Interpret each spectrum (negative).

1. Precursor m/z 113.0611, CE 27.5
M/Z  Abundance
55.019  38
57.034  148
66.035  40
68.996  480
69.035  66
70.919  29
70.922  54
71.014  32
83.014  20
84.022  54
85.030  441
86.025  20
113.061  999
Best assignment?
Ion C6H9O2-, likely [M-H]- of C6H10O2; structure open.
Ranked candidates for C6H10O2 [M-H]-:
- 44% Ethyl methacrylate, C=C(C)C(=O)OCC
- 10% Ethyl crotonate, CC=CC(=O)OCC
- 9% 2-Hexenoic acid, CCCC=CC(=O)O
- 7% 3-ethoxy-2-methylprop-2-enal, CCOC=C(C)C=O
- 30% other
Fragment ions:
- 55.019 C3H3O- (C3H6O lost)
- 57.034 C3H5O- (C3H4O lost)
- 69.035 C4H5O- (C2H4O lost)
- 71.014 C3H3O2- (C3H6 lost)
- 83.014 C4H3O2- (C2H6 lost)
- 85.030 C4H5O2- (C2H4 lost)
- 113.061 C6H9O2- precursor

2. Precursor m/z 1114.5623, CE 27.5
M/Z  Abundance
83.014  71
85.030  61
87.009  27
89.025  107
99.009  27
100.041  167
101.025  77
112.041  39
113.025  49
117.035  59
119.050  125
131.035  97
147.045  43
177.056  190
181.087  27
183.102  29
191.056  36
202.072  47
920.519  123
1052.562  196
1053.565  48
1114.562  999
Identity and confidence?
By mass alone: 131.035 C5H7O4-, 113.025 C5H5O3-, 112.041 C5H6NO2-, 101.025 C4H5O3-, 100.041 C4H6NO2-, 99.009 C4H3O3-, 89.025 C3H5O3-, 87.009 C3H3O3-, 85.030 C4H5O2-, 83.014 C4H3O2-.

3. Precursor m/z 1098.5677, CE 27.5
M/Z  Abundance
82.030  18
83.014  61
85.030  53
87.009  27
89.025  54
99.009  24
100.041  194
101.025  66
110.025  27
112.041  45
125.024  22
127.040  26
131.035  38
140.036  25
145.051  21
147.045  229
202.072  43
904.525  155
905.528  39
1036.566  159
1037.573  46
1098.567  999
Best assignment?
By mass alone: 140.036 C6H6NO3-, 131.035 C5H7O4-, 127.040 C6H7O3-, 125.024 C6H5O3-, 112.041 C5H6NO2-, 110.025 C5H4NO2-, 101.025 C4H5O3-, 100.041 C4H6NO2-, 99.009 C4H3O3-, 89.025 C3H5O3-, 87.009 C3H3O3-, 85.030 C4H5O2-, 83.014 C4H3O2-, 82.030 C4H4NO-.

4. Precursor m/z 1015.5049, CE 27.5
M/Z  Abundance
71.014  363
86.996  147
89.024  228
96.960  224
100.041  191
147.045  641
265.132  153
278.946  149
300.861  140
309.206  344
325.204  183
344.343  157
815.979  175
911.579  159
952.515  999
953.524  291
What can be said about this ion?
By mass alone: 100.041 C4H6NO2-, 89.024 C3H5O3-, 71.014 C3H3O2-.

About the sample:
Source given for the study: Pithecellobium dulce
Instrument: Q Exactive
Data set: Reference metabolome of Pithecellobium dulce, several tissues, redundant spectra removed
